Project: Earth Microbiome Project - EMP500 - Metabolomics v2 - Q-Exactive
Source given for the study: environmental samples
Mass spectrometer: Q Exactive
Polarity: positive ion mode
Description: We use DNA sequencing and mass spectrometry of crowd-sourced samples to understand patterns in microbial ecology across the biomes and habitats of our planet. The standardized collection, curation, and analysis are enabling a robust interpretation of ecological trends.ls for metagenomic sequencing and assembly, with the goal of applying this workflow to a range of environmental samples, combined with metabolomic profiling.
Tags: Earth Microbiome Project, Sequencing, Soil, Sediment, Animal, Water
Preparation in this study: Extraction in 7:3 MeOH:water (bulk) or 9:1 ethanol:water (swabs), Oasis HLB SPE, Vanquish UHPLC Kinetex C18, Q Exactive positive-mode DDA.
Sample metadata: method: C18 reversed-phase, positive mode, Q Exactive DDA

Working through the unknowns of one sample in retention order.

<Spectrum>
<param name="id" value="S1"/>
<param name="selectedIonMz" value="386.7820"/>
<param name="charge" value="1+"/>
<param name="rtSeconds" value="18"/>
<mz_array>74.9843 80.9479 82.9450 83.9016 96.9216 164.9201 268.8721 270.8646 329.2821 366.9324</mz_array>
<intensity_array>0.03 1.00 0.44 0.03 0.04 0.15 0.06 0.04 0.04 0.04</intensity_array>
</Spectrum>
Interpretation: Likely inorganic or metal-containing ion.

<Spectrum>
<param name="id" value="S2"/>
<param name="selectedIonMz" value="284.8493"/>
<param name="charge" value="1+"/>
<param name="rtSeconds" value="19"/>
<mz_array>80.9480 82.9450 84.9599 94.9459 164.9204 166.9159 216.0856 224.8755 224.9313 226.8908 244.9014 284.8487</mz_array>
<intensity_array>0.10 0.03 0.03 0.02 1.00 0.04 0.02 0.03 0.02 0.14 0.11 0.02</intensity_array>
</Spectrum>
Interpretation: Likely inorganic or metal-containing ion.

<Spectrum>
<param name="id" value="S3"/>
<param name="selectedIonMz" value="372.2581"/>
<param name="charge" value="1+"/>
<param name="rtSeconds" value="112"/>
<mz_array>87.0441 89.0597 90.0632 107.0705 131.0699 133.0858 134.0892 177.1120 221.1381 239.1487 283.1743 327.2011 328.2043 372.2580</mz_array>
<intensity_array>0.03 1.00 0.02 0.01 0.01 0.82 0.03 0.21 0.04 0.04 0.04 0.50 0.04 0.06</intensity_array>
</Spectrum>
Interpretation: Main product ions: 327.2011 C14H31O8+, 133.0858 C6H13O3+, 89.0597 C4H9O2+. Ion C16H38NO8+, likely [M+NH4]+ of C16H34O8; structure open. Likely class: Organooxygen compounds.
Ranked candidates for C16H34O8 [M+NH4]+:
CCOCCOCCOCCOCCOCCOCCOCCO: 0.30
CCC(O)COCCOCCOCCOCCOCCOCCO: 0.05
none of these: 0.65
